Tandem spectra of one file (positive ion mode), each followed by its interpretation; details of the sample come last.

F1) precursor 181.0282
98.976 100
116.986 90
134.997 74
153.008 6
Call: Likely calcium adduct ion: CaC9H10Na+. Estimated probability 0.95. tR 7.8 min.

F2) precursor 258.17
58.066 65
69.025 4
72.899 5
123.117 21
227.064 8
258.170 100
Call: Low-mass fragments fit 123.117 C9H15+, 58.066 C3H8N+. tR 7.8 min.

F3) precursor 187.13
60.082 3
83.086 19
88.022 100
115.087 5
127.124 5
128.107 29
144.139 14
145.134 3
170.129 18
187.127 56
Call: No confident match or formula. tR 7.9 min.

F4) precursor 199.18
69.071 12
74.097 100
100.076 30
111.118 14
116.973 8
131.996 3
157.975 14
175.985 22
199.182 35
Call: Low-mass fragments fit 111.118 C8H15+, 74.097 C4H12N+, 69.071 C5H9+. tR 8.0 min.

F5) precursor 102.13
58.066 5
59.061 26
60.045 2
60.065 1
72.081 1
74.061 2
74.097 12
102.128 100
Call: Low-mass fragments fit 74.097 C4H12N+, 72.081 C4H10N+, 58.066 C3H8N+. tR 8.0 min.

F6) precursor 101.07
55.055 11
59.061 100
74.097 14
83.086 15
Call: Low-mass fragments fit 59.061 C2H7N2+. tR 8.0 min.

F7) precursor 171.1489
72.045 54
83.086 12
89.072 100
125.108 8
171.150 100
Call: Low-mass fragments fit 125.108 C7H13N2+, 89.072 C3H9N2O+, 83.086 C6H11+, 72.045 C3H6NO+. tR 8.0 min.

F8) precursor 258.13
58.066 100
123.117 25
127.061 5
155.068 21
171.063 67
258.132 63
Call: Low-mass fragments fit 58.066 C3H8N+. tR 8.1 min.

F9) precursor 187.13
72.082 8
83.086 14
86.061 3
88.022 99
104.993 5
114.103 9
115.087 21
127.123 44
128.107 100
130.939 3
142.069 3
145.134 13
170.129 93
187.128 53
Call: Low-mass fragments fit 127.123 C7H15N2+. tR 8.1 min.

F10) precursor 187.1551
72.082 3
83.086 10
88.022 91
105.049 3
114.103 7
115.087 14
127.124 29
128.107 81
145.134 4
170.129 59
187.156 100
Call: Low-mass fragments fit 127.124 C7H15N2+, 115.087 C5H11N2O+. tR 8.1 min.

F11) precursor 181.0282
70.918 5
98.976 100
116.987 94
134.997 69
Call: Likely calcium adduct ion: CaC9H10Na+. Estimated probability 0.95. tR 8.2 min.

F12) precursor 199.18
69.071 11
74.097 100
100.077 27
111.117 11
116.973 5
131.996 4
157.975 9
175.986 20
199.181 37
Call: Low-mass fragments fit 111.117 C8H15+, 100.077 C5H10NO+, 74.097 C4H12N+, 69.071 C5H9+. tR 8.2 min.

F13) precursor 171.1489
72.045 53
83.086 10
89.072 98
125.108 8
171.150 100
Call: Low-mass fragments fit 125.108 C7H13N2+, 89.072 C3H9N2O+, 83.086 C6H11+, 72.045 C3H6NO+. tR 8.2 min.

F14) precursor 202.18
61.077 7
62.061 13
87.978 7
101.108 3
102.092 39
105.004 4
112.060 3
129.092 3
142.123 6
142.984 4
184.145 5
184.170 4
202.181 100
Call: Low-mass fragments fit 129.092 C7H13O2+, 62.061 C2H8NO+. tR 8.2 min.

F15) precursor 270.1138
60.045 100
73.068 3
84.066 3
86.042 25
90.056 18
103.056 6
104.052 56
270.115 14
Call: Low-mass fragments fit 103.056 C8H7+, 90.056 C3H8NO2+, 60.045 C2H6NO+. tR 8.3 min.

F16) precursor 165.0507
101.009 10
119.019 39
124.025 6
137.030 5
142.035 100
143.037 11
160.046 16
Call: Likely magnesium adduct ion: MgC6H9N2O2+. Estimated probability 0.94. tR 8.4 min.

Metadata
Organism: Geodermatophilaceae_bacterium
Acquired on: Q Exactive
Preparation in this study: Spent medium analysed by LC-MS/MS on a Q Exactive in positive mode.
Strain: URHB0062
Treatment: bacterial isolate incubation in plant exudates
Material: spent medium
Method: Q Exactive, positive mode, LC-MS/MS
Title: Avena isolates exudates uptake
Tags: Avena, isolates, exudates, uptake
